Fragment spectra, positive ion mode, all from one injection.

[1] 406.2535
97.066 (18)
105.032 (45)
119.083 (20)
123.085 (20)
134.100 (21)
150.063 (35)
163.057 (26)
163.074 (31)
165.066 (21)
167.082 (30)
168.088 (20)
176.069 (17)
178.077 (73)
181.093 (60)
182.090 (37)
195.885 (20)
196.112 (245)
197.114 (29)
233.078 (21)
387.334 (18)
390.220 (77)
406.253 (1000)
Tentatively diAMS, CC(C)(c1ccccc1)c1ccc(Nc2ccc(C(C)(C)c3ccccc3)cc2)cc1 or a related isomer (C30H31N, [M+H]+). This scan alone may not settle the call. RT = 452 s.
Peaks:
- 178.077: C14H10+•
- 196.112: C14H14N+
- 390.220: C29H28N+ (CH4 lost)
- 406.253: C30H32N+ (precursor)
Ranked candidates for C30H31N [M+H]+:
- 0.42 diAMS, CC(C)(c1ccccc1)c1ccc(Nc2ccc(C(C)(C)c3ccccc3)cc2)cc1
- 0.58 something else

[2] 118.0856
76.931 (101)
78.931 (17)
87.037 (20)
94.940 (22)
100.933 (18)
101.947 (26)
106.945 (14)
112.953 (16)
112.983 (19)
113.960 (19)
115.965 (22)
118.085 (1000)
Tentative composition C5H12NO2+. This scan alone may not settle the call. RT = 403 s

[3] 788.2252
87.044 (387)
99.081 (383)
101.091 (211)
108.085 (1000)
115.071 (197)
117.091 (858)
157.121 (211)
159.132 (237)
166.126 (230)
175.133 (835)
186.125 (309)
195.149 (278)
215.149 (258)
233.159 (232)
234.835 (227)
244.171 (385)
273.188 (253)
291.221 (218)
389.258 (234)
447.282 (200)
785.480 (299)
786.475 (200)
Tentative composition C33H42NO21+. Some main peaks are unassigned, so the spectrum may be mixed. RT = 546 s

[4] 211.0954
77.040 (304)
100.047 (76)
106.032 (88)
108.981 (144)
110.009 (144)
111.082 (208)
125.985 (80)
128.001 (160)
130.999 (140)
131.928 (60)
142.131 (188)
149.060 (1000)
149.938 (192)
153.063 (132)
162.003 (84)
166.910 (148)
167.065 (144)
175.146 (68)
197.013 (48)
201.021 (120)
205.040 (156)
Composition C11H15O4+; not identified further. This scan alone may not settle the call. Some main peaks are unassigned, so the spectrum may be mixed. RT = 272 s

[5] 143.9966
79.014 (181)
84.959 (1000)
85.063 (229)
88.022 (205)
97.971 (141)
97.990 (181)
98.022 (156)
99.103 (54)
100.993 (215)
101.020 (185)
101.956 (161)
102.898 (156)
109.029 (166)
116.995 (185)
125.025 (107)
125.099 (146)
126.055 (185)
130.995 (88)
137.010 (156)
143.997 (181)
Precursor loses CH2O2 to 97.990. RT = 212 s

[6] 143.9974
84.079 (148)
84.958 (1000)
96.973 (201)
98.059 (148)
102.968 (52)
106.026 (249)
Likely inorganic or metal-containing ion. This scan alone may not settle the call. RT = 302 s

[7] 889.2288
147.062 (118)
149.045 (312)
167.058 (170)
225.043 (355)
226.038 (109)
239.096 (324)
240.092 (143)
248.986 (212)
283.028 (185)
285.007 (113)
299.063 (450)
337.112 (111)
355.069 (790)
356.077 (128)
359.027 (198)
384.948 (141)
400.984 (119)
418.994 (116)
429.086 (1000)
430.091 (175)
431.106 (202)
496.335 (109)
Likely siloxane background ion. This scan alone may not settle the call. RT = 597 s

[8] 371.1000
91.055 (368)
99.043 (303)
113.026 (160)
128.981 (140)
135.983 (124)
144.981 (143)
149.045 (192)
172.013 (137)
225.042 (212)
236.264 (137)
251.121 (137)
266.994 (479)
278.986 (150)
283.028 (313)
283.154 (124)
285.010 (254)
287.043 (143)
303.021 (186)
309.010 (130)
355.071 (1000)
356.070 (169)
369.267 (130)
Precursor loses C6H10O4 to 225.042. Low-mass fragments fit 91.055 C7H7+. Possible markers: 91.055 (benzyl or tropylium). RT = 587 s

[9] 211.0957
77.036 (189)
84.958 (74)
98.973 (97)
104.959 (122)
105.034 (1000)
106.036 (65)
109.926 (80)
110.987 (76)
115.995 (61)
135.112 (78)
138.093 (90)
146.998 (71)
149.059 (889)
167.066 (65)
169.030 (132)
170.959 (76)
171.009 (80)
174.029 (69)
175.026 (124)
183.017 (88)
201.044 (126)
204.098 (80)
Tentative composition C11H15O4+. RT = 239 s.
Peaks:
- 105.034: C7H5O+
- 149.059: C9H9O2+ (C2H6O2 lost)
Ranked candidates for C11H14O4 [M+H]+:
- 0.38 2-(2-Hydroxyethoxy)ethyl benzoate, O=C(OCCOCCO)c1ccccc1
- 0.09 2-(methoxymethoxy)ethyl benzoate, COCOCCOC(=O)c1ccccc1
- 0.53 something else

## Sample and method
MS platform: maXis
Run type: blank
Dataset: CMI - UVA Fecal Metabolomics 10.11.2018
Repository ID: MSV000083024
